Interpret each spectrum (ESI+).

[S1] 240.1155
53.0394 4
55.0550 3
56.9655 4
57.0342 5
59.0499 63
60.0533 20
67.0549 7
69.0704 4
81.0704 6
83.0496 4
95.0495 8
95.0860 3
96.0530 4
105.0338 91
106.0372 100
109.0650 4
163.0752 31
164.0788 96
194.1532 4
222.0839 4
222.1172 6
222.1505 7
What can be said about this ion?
By mass alone: 81.0704 C6H9+, 67.0549 C5H7+, 59.0499 C3H7O+, 57.0342 C3H5O+. tR 4.8 min.

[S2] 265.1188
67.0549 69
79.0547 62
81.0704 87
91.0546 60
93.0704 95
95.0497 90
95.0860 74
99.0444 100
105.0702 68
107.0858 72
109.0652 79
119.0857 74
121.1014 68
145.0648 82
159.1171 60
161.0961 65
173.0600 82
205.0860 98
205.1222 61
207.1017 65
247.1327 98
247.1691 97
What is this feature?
[M+H]+ of C13H16N2O4, probably Phenylacetylglutamine, NC(=O)CCC(NC(=O)Cc1ccccc1)C(=O)O. This scan alone may not settle the call. tR 4.8 min.
Possible structures for C13H16N2O4 [M+H]+ (probability): Phenylacetylglutamine, NC(=O)CCC(NC(=O)Cc1ccccc1)C(=O)O, p=75% | something else, p=25%
Annotated peaks: 207.1017 C12H15O3+ (loss of CH2N2O) | 205.0860 C12H13O3+ (loss of CH4N2O) | 173.0600 C11H9O2+ (loss of C2H8N2O2) | 161.0961 C11H13O+ | 159.1171 C12H15+ | 145.0648 C10H9O+ | 119.0857 C9H11+ | 109.0652 C7H9O+ | 107.0858 C8H11+ | 105.0702 C8H9+ | 99.0444 C5H7O2+ | 95.0860 C7H11+ | 95.0497 C6H7O+ | 93.0704 C7H9+ | 91.0546 C7H7+ benzyl/tropylium | 81.0704 C6H9+ | 79.0547 C6H7+ | 67.0549 C5H7+

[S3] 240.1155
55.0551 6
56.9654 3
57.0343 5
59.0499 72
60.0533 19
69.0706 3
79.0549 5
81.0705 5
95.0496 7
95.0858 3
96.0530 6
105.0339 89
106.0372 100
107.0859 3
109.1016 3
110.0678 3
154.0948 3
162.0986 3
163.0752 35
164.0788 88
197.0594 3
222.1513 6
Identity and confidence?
By mass alone: 81.0705 C6H9+, 59.0499 C3H7O+, 55.0551 C4H7+. tR 4.8 min.

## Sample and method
Source given for the study: chemicals
Acquired on: Q Exactive Plus
Dose: 50 uM
Setting: Floor surface
Time: 10080 min
Material: carnitine
Project: Swabbing Project Massive Documents data
Keywords: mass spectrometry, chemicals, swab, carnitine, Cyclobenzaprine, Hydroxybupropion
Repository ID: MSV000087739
